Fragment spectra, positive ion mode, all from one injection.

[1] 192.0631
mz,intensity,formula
58.0646,9,
81.9952,9,
91.0552,17,
105.0679,9,
107.0474,41,C7H7O+ (loss of C3H3NO2)
110.9084,9,
120.0430,34,C7H6NO+ (loss of C3H4O2)
121.0271,100,C7H5O2+ (loss of C3H5NO)
123.0766,9,
134.0617,18,
135.0422,11,C8H7O2+ (loss of C2H3NO)
146.0572,16,
150.0604,10,
155.0371,9,
157.9926,9,
162.0543,80,C9H8NO2+ (loss of CH2O)
163.0559,12,
192.0652,24,precursor
Assignment: Tentative composition C10H10NO3+. Retention 26.2 min.

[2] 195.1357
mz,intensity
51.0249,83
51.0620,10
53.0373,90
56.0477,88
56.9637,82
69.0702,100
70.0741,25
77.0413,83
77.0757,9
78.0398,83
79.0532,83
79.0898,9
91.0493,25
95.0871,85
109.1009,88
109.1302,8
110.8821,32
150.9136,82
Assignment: Tentative composition C12H19O2+. Some main peaks are unassigned, so the spectrum may be mixed. Retention 26.5 min.

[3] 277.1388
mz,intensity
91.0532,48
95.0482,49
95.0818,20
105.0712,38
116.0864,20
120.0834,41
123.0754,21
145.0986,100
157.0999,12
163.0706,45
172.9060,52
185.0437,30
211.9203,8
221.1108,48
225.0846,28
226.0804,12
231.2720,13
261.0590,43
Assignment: Tentative composition C14H22NaO4+. Retention 26.5 min.

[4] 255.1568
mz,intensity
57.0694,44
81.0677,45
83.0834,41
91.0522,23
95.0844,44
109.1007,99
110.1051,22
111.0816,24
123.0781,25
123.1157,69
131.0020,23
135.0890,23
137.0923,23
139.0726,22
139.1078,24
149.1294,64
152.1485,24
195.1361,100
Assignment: Tentative composition C14H23O4+. Some main peaks are unassigned, so the spectrum may be mixed. Retention 26.5 min.

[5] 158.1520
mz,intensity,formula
50.9664,3,
53.0389,58,C4H5+ (loss of C5H15NO)
53.0690,3,
56.9635,25,
57.0692,60,C4H9+ (loss of C5H11NO)
59.0494,3,
77.0372,34,
95.0458,35,
102.0899,100,C5H12NO+ (loss of C4H8)
102.1331,4,
105.0678,56,
107.0490,13,
133.1682,6,
144.0423,28,
Assignment: Tentative composition C9H20NO+. This scan alone may not settle the call. Retention 26.5 min.
Chance of each structure for C9H19NO [M+H]+: N,N-dibutylformamide, CCCCN(C=O)CCCC: 12% | not listed: 88%

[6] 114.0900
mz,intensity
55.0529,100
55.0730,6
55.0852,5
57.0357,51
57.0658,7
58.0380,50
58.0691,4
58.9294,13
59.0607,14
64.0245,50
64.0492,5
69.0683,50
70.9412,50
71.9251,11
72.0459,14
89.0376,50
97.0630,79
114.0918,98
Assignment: Composition C6H12NO+; not identified further. Retention 26.5 min.

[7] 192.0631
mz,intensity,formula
51.0224,31,C4H3+ (loss of C6H7NO3)
55.0537,16,C4H7+ (loss of C6H3NO3)
56.9640,28,
65.0384,71,C5H5+ (loss of C5H5NO3)
70.0287,14,C3H4NO+ (loss of C7H6O2)
74.9298,14,
77.0379,59,C6H5+ (loss of C4H5NO3)
79.0524,14,
91.0527,38,C7H7+ (loss of C3H3NO3)
93.0311,27,
93.0688,15,C7H9+ (loss of C3HNO3)
95.0489,14,C6H7O+ (loss of C4H3NO2)
102.0304,15,
115.9614,14,
118.0611,14,
120.0427,31,C7H6NO+ (loss of C3H4O2)
121.0274,100,C7H5O2+ (loss of C3H5NO)
130.0632,14,C9H8N+ (loss of CH2O3)
Assignment: Tentative composition C10H10NO3+. Retention 26.7 min.

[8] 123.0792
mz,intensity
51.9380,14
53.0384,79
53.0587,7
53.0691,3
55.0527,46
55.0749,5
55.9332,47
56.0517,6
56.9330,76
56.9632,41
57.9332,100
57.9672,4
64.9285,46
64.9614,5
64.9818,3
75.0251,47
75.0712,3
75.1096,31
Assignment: Likely formula C8H10O ([M+H]+, ion C8H11O+). Some main peaks are unassigned, so the spectrum may be mixed. Retention 26.9 min.

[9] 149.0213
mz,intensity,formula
53.0001,7,
56.9639,10,
65.0379,100,C5H5+ (loss of C3O3)
65.0608,6,
65.0718,6,
66.0405,12,
69.0325,7,
81.0681,6,
91.0520,7,
93.0340,7,
94.0365,4,
94.0615,4,
98.0337,6,
107.0700,7,
113.0534,4,
121.0266,24,C7H5O2+ (loss of CO)
130.8495,4,
149.0203,7,
Assignment: Tentative composition C8H5O3+. Retention 27.0 min.

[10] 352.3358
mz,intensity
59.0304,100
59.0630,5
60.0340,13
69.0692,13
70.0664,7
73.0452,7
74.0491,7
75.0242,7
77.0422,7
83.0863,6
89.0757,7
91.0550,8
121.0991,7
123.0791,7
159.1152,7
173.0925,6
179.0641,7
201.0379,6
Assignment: By mass alone: 69.0692 C5H9+. Retention 27.1 min.

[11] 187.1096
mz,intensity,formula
51.0227,8,C4H3+ (loss of C9H12O)
55.0179,8,C3H3O+ (loss of C10H12)
77.0371,17,C6H5+ (loss of C7H10O)
79.0520,2,
82.0717,5,
84.9571,8,
91.0535,12,C7H7+ (loss of C6H8O)
105.0327,100,C7H5O+ (loss of C6H10)
105.0768,5,
106.0339,6,
106.0664,8,
106.1406,5,
107.0458,6,
128.0607,8,
129.0652,8,
142.0124,2,
153.0662,8,
169.1002,8,C13H13+ (loss of H2O)
Assignment: Likely formula C13H14O ([M+H]+, ion C13H15O+). Retention 27.2 min.

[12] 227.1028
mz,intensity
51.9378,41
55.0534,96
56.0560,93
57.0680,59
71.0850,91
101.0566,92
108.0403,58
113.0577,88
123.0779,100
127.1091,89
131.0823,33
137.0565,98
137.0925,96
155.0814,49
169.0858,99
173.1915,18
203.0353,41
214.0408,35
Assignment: Tentative composition C13H16NaO2+. Retention 27.2 min.

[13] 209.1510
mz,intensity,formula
53.0384,12,C4H5+ (loss of C9H16O2)
55.0541,100,C4H7+ (loss of C9H14O2)
55.0853,5,
56.0563,13,
71.9532,12,
77.0380,13,C6H5+ (loss of C7H16O2)
79.0525,13,C6H7+ (loss of C7H14O2)
83.0855,13,C6H11+ (loss of C7H10O2)
97.0250,12,
105.0679,21,
110.0693,12,
123.0399,13,
127.0502,13,
131.0511,12,
135.0799,10,C9H11O+ (loss of C4H10O)
142.0539,13,
147.0770,13,
151.0726,12,
Assignment: Tentative composition C13H21O2+. Retention 27.3 min.

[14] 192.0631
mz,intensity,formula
55.0529,9,C4H7+ (loss of C6H3NO3)
67.0538,8,C5H7+ (loss of C5H3NO3)
79.0555,8,
99.0783,9,
105.0675,8,
106.0645,8,C7H8N+ (loss of C3H2O3)
107.0485,29,C7H7O+ (loss of C3H3NO2)
107.0833,9,
120.0423,48,
121.0272,100,C7H5O2+ (loss of C3H5NO)
123.0769,8,
134.0578,8,
135.0785,8,
135.1171,8,
137.0931,8,
141.0497,8,
162.0531,41,C9H8NO2+ (loss of CH2O)
192.0640,26,precursor
Assignment: Likely formula C10H9NO3 ([M+H]+, ion C10H10NO3+). This scan alone may not settle the call. Retention 27.3 min.

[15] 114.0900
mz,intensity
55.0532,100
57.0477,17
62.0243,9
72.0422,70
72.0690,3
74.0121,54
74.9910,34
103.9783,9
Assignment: Tentative composition C6H12NO+. Some main peaks are unassigned, so the spectrum may be mixed. Retention 27.4 min.

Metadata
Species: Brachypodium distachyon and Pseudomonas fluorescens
MS platform: 6520 Quadrupole Time-of-Flight LC/MS
Run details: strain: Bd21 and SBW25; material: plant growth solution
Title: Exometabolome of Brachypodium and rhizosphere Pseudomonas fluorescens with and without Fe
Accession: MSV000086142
